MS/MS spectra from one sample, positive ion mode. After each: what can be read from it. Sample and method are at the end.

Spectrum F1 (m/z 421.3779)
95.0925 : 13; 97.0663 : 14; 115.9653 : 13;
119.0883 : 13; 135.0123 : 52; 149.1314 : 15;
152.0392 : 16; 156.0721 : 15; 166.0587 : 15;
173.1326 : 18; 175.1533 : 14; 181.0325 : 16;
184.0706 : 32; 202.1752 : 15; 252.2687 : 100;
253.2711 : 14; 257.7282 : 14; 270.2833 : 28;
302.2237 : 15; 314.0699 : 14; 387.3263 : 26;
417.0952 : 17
By mass alone: 173.1326 C13H17+. Elutes at 512 s.

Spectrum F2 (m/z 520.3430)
104.1077 : 17 [C5H14NO+]; 125.0004 : 7 [C2H6O4P+]; 146.9826 : 7;
166.0630 : 2; 184.0747 : 100; 185.0778 : 4;
313.2738 : 6 [C19H37O3+]; 314.2781 : 2; 337.2744 : 3;
459.2476 : 4; 502.3301 : 2; 520.3431 : 10 [C26H51NO7P+ precursor]
Likely formula C26H50NO7P ([M+H]+, ion C26H51NO7P+). Class: Glycerophospholipids. Elutes at 514 s.

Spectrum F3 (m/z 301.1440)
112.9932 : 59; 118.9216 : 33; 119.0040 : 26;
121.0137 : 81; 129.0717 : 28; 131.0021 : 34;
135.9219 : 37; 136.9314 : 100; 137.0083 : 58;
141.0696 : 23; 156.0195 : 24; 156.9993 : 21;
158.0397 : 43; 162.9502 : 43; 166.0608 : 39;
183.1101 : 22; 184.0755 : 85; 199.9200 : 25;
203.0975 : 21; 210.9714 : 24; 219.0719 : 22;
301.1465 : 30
By mass alone: 141.0696 C11H9+. Elutes at 565 s.

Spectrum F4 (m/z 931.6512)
120.0795 : 6; 129.1027 : 7; 136.0741 : 8 [C8H10NO+];
155.0101 : 5 [C3H8O5P+]; 169.0993 : 5 [C6H18O3P+]; 205.0915 : 4;
240.1486 : 4; 294.3147 : 15 [C20H40N+]; 295.3137 : 5;
296.3332 : 4 [C20H42N+]; 312.3272 : 11 [C20H42NO+]; 392.2971 : 7;
423.2883 : 5; 445.2746 : 5; 448.3164 : 21 [C23H47NO5P+];
449.3200 : 5; 466.3286 : 100; 467.3317 : 24;
468.3359 : 4; 524.3774 : 5 [C26H54NO9+]; 647.7582 : 5;
734.7343 : 6
Ion formula probably C46H97N2O12P2+. Elutes at 577 s.

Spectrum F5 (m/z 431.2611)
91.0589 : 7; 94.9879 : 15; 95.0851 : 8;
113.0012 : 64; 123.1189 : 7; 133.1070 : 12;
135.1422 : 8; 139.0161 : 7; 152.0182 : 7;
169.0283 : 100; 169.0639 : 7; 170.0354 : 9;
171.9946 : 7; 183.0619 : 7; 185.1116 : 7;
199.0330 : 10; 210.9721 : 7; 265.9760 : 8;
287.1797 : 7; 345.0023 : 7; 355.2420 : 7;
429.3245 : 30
By mass alone: 95.0851 C7H11+. Elutes at 584 s.

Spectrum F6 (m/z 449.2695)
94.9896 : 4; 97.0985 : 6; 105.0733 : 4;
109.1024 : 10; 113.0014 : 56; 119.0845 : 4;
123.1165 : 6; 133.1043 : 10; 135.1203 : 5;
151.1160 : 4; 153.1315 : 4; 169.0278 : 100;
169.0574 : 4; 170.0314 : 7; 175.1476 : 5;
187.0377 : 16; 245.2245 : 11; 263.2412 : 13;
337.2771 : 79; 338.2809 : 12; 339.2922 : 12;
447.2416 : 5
By mass alone: 123.1165 C9H15+, 109.1024 C8H13+. Elutes at 585 s.

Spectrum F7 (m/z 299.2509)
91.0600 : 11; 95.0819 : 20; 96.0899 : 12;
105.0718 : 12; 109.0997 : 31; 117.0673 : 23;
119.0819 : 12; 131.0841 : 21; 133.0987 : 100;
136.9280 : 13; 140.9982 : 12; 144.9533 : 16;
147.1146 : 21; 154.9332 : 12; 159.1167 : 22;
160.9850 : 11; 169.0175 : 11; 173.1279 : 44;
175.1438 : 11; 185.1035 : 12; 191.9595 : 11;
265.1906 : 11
Unknown. Elutes at 588 s.

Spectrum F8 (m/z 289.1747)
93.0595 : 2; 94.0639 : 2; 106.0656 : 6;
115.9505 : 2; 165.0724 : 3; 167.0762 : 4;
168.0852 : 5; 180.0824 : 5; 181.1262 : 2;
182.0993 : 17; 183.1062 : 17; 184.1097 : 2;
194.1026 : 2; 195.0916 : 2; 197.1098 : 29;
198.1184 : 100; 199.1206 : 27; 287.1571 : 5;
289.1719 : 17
Candidate ion formulas, none certain: C17H25N2S+ 0.08. By mass alone: 106.0656 C7H8N+. Elutes at 592 s.

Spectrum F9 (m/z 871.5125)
112.9994 : 4; 120.0820 : 4; 121.0841 : 4;
129.1003 : 4; 134.9823 : 7 [CH5NaO4P+]; 136.0755 : 4;
159.0874 : 4; 167.0861 : 3; 169.0262 : 16;
183.1514 : 4; 245.2250 : 5; 295.1452 : 3;
303.1318 : 4; 313.2746 : 22 [C19H37O3+]; 337.2773 : 8;
339.2893 : 7; 353.2735 : 3; 407.2551 : 4;
447.2505 : 100; 448.2515 : 22; 449.2541 : 7;
450.2630 : 3
Ion formula probably C40H82NaO14P2+. A better scan would help confirm this. Elutes at 605 s.

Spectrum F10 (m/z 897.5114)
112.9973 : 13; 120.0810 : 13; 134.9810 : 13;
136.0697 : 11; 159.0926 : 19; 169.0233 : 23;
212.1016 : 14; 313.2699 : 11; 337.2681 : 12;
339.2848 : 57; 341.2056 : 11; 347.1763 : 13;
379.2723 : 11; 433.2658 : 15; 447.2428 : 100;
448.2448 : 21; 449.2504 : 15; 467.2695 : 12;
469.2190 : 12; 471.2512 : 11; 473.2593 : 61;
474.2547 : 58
By mass alone: 169.0233 C6H5N2O4+. Elutes at 615 s.

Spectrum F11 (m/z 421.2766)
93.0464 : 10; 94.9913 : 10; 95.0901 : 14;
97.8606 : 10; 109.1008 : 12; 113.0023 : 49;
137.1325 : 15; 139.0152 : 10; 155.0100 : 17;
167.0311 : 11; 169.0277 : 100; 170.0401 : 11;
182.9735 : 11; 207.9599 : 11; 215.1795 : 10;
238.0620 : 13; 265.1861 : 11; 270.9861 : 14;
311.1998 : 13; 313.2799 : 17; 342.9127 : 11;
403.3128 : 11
By mass alone: 137.1325 C10H17+, 109.1008 C8H13+. Elutes at 636 s.

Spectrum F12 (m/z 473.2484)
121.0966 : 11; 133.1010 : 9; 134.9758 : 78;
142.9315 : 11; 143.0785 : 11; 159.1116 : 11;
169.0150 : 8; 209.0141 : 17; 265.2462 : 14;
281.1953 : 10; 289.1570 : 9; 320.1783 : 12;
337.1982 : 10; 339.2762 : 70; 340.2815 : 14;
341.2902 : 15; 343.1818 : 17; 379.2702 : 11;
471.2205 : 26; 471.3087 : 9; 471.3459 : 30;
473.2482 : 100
By mass alone: 133.1010 C10H13+. Elutes at 654 s.

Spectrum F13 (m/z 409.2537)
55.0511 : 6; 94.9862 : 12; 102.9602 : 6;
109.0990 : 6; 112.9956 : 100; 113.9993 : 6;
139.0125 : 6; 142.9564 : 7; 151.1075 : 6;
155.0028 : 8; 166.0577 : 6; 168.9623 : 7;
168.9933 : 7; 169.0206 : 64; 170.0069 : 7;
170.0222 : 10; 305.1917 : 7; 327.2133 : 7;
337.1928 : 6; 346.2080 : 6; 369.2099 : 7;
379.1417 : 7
By mass alone: 139.0125 C5H3N2O3+. Elutes at 672 s.

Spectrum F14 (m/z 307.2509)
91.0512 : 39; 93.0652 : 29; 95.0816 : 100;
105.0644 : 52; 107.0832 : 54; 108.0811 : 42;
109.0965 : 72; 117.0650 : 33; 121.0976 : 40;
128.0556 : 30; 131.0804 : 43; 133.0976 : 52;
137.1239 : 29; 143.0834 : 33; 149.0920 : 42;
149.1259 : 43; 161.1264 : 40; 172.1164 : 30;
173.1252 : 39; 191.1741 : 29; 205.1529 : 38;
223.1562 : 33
By mass alone: 108.0811 C7H10N+, 105.0644 C3H9N2O2+. Elutes at 674 s.

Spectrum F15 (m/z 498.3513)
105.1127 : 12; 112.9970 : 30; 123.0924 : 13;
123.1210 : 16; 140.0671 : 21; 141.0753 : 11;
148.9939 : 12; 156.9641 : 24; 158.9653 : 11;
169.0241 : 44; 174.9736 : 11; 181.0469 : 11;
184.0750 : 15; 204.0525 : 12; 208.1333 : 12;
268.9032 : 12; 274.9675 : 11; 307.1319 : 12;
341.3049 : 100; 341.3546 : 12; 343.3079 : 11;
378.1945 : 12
By mass alone: 123.0924 C7H11N2+, 105.1127 C3H13N4+. Elutes at 682 s.

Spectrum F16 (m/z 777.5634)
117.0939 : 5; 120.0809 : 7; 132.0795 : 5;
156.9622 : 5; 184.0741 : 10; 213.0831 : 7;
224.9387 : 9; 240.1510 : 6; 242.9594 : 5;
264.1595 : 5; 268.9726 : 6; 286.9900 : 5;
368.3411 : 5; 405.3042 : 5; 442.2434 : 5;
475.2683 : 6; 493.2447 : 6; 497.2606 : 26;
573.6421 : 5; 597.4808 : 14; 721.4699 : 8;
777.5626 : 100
Not annotated. Elutes at 697 s.

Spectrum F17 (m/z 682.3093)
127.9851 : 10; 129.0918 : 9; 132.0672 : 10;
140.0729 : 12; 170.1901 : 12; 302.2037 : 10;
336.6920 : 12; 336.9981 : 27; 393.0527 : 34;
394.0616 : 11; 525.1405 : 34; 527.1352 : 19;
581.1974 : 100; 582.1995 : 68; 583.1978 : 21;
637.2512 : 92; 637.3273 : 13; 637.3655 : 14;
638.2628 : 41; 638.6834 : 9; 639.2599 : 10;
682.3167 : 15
Neutral losses: C2H7N to 637.2512. By mass alone: 170.1901 C11H24N+. Elutes at 705 s.

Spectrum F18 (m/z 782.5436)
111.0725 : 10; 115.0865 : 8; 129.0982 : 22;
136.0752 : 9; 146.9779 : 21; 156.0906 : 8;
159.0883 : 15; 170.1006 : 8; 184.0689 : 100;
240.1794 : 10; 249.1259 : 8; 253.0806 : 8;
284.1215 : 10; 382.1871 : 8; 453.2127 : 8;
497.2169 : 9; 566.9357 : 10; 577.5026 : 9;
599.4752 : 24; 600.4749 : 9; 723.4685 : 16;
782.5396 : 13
Neutral losses: C3H9N to 723.4685. By mass alone: 115.0865 C5H11N2O+. Elutes at 718 s.

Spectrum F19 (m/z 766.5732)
110.0712 : 12; 126.0047 : 11; 129.1014 : 12;
146.9811 : 15; 149.0318 : 10; 181.0845 : 11 [C10H13O3+];
184.0749 : 100 [C12H10NO+]; 201.1281 : 9 [C14H17O+]; 244.0902 : 16;
341.3098 : 13; 343.2109 : 11; 448.7287 : 11;
469.2549 : 9; 473.1773 : 10; 481.2768 : 12;
497.2592 : 10; 561.5327 : 10 [C34H74O3P+]; 707.5032 : 27 [C41H72O7P+];
708.5107 : 9; 758.3085 : 10; 763.5976 : 10;
766.5793 : 26 [C44H81NO7P+ precursor]
Ion formula probably C44H81NO7P+. Class: Glycerophospholipids. Elutes at 729 s.

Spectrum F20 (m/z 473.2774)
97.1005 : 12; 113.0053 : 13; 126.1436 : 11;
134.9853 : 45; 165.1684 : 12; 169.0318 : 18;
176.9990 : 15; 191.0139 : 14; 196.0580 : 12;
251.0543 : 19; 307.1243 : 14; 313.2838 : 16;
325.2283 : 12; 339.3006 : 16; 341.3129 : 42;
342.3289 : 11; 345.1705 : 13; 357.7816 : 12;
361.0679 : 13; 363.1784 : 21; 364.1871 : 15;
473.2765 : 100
By mass alone: 97.1005 C7H13+. Elutes at 735 s.

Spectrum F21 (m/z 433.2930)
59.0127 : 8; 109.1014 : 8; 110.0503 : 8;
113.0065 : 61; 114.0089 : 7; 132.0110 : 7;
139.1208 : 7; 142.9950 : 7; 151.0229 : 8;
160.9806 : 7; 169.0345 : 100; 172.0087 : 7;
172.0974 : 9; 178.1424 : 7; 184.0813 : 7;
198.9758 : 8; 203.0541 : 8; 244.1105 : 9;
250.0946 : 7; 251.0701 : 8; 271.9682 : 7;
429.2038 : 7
By mass alone: 109.1014 C8H13+, 59.0127 C2H3O2+. Elutes at 740 s.

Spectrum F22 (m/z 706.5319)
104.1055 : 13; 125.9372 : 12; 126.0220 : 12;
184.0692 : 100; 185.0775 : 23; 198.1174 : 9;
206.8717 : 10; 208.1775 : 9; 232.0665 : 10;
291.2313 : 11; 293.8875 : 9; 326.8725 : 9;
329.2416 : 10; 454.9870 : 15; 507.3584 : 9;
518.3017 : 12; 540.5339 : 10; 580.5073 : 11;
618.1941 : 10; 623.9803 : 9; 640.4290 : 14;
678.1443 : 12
Ion formula probably C38H77NO8P+. A better scan would help confirm this. Elutes at 795 s.

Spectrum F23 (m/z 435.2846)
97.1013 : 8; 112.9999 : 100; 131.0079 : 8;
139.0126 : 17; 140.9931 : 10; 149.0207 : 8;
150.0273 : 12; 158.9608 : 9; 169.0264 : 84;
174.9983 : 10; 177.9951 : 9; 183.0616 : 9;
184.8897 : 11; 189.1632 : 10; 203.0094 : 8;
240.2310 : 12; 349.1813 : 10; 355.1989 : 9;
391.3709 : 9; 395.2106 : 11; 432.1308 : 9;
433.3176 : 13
By mass alone: 139.0126 C5H3N2O3+, 97.1013 C7H13+. Elutes at 798 s.

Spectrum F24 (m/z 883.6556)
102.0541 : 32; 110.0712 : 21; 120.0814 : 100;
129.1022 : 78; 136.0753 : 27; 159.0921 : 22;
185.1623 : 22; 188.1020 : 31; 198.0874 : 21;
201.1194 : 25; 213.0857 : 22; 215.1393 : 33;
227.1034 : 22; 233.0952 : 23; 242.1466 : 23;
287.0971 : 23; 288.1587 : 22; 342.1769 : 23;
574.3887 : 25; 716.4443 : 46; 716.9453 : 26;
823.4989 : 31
By mass alone: 102.0541 C4H8NO2+. Elutes at 990 s.

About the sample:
Source: Homo sapiens
Instrument: maXis
Study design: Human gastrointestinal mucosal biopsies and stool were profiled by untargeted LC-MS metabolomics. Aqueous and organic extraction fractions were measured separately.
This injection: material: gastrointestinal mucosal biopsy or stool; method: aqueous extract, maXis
Project: Human dataset
Keywords: Human, Gastrointestinal tract
